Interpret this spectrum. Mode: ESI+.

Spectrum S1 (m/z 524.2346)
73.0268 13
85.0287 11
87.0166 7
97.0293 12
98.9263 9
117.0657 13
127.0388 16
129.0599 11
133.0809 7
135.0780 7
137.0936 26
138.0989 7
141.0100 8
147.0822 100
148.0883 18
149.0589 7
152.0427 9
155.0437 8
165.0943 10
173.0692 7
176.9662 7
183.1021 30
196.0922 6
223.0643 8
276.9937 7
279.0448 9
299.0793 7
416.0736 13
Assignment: Tentative composition C22H38NO13+. RT = 109 s.
Peaks:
73.0268: C3H5O2+
85.0287: C4H5O2+
97.0293: C5H5O2+
127.0388: C6H7O3+
147.0822: C10H11O+
149.0589: C9H9O2+
176.9662: C4HO8+
183.1021: C10H15O3+

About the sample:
MS platform: Maxis II HD Bruker q-TOF
Run type: standard
Data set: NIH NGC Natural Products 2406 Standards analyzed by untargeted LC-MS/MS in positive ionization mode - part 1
